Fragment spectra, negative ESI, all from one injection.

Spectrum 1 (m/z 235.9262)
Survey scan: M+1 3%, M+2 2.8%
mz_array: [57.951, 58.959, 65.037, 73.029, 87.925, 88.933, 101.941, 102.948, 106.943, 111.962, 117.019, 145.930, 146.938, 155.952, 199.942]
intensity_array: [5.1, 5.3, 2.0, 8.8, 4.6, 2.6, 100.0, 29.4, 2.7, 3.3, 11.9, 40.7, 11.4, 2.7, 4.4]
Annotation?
Likely inorganic or metal-containing ion. (p = 0.80). RT 2.2 min. Energy setting: 35.

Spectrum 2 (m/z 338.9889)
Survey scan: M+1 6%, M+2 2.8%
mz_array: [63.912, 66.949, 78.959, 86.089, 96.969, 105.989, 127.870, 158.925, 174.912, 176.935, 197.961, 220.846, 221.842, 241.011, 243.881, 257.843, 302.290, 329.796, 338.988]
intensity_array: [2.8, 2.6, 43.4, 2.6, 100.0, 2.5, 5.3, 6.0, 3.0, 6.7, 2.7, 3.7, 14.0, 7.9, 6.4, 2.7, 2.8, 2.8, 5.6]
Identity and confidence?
Ion C6H13O12P2-, likely [M-H]- of C6H14O12P2; structure open. A better scan would help confirm this. (p = 0.93). RT 2.2 min. Energy setting: 35.
Chance of each structure for C6H14O12P2 [M-H]-: 1,6-di-O-phosphono-fructose, O=C(COP(=O)(O)O)C(O)C(O)C(O)COP(=O)(O)O (30%); Fosfructose, O=P(O)(O)OCC1OC(O)(COP(=O)(O)O)C(O)C1O (10%); Glucose-1,6-diphosphate, O=P(O)(O)OCC1OC(OP(=O)(O)O)C(O)C(O)C1O (8%); Fructose 2,6-bisphosphate, O=P(O)(O)OCC1OC(CO)(OP(=O)(O)O)C(O)C1O (7%); O=C(C(CO)OP(=O)(O)O)C(O)C(O)COP(=O)(O)O (6%); not listed (39%)
Peak formulas, by exact mass: 78.959 = O3P-; 96.969 = H2O4P-; 241.011 = C6H10O8P- loss of H3PO4; 338.988 = C6H13O12P2- precursor

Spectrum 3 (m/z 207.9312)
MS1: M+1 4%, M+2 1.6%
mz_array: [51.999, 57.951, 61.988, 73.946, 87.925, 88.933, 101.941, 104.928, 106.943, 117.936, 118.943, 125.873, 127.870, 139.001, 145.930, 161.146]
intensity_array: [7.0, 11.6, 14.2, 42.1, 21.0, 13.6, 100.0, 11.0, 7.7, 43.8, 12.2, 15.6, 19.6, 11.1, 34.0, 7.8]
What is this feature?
Likely inorganic or metal-containing ion. (p = 0.80). RT 2.2 min. Energy setting: 35.

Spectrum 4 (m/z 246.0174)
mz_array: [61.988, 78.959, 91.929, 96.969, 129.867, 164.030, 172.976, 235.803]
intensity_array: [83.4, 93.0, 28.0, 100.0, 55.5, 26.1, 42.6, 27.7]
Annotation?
Best ion formula, uncertain: C8H9NO6P-. A better scan would help confirm this. (p = 0.69). RT 2.2 min. Energy setting: 35.
Peak formulas, by exact mass: 78.959 = O3P- loss of C8H9NO3; 96.969 = H2O4P- loss of C8H7NO2

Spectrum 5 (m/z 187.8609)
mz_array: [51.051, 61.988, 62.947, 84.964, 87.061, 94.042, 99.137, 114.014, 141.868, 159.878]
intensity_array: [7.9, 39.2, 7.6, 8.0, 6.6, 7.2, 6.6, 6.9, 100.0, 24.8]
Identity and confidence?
Likely inorganic or metal-containing ion. A better scan would help confirm this. (p = 0.78). RT 2.2 min. Energy setting: 35.

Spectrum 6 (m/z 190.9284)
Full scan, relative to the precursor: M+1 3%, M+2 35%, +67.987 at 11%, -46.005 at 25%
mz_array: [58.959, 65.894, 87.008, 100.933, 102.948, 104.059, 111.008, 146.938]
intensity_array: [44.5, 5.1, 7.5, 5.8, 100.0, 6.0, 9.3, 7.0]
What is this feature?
Likely inorganic or metal-containing ion. (p = 0.80). RT 2.2 min. Energy setting: 35.

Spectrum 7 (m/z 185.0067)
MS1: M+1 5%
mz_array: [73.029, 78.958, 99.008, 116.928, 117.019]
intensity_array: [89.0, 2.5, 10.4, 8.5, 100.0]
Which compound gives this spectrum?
[M-H+HCOONa]- of C4H6O4, probably Succinic acid, O=C(O)CCC(=O)O. Another ion of the same compound would help confirm this. (p = 0.70). RT 2.2 min. Energy setting: 35.
Peak formulas, by exact mass: 73.029 = C3H5O2- loss of C2HNaO4; 99.008 = C4H3O3- loss of CH3NaO3; 117.019 = C4H5O4- loss of CHNaO2

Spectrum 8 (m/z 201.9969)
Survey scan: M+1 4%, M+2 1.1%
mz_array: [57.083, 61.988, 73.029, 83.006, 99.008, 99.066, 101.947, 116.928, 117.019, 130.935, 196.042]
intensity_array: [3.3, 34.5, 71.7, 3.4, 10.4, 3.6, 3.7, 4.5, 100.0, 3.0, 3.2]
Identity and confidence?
Not annotated. RT 2.2 min. Energy setting: 35.

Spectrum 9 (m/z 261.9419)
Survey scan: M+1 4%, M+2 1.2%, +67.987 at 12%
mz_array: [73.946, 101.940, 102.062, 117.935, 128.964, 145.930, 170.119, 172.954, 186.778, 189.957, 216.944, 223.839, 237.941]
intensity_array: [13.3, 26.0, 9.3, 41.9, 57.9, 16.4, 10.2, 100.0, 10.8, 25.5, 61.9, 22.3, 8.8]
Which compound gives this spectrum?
Likely inorganic or metal-containing ion. (p = 0.80). RT 2.2 min. Energy setting: 35.

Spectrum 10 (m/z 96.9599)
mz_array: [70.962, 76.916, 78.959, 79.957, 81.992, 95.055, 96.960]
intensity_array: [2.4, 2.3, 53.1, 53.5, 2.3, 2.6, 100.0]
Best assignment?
Likely inorganic or metal-containing ion. A better scan would help confirm this. (p = 0.78). RT 2.2 min. Energy setting: 35.

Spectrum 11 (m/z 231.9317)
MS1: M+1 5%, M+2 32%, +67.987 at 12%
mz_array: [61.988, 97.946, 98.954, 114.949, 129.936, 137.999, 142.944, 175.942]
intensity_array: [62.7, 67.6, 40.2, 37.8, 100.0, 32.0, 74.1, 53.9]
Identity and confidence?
Likely inorganic or metal-containing ion. (p = 0.80). RT 2.3 min. Energy setting: 35.

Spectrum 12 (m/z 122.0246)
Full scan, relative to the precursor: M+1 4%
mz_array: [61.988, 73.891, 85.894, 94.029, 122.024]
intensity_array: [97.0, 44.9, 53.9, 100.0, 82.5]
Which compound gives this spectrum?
Best ion formula, uncertain: C6H4NO2-. A better scan would help confirm this. Much of the strong signal is not assigned to this ion. RT 2.3 min. Energy setting: 35.

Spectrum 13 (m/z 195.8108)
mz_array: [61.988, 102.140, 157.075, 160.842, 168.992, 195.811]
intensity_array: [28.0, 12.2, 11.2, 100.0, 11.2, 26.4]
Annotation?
Likely inorganic or metal-containing ion. A better scan would help confirm this. (p = 0.78). RT 2.3 min. Energy setting: 35.

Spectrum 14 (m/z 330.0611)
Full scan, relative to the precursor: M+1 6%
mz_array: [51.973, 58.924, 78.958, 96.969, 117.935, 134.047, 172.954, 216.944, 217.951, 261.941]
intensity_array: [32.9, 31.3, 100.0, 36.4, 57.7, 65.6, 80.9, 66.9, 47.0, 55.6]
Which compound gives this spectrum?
[M-H]- of C10H14N5O6P; best candidate, uncertain: Deoxyadenosine monophosphate, Nc1ncnc2c1ncn2C1CC(O)C(COP(=O)(O)O)O1. Much of the strong signal is not assigned to this ion. RT 2.3 min. Energy setting: 35.

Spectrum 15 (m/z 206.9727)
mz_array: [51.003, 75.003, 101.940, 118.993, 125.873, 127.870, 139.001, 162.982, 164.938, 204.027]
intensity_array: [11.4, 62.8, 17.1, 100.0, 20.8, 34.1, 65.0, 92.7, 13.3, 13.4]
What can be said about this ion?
Likely inorganic or metal-containing ion. A better scan would help confirm this. (p = 0.78) The spectrum may be mixed. RT 2.3 min. Energy setting: 35.

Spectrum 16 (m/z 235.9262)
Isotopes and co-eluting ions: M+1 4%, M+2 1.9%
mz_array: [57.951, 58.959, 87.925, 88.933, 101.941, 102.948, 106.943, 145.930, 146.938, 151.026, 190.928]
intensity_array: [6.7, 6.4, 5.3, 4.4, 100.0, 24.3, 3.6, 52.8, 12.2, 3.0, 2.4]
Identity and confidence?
Likely inorganic or metal-containing ion. (p = 0.80). RT 2.3 min. Energy setting: 35.

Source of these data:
Species: Vibrio cholerae
Mass spectrometer: Thermo Fusion Orbitrap
Strain: N16961 background
Method: rp neg
Material: bacterial cells
Sample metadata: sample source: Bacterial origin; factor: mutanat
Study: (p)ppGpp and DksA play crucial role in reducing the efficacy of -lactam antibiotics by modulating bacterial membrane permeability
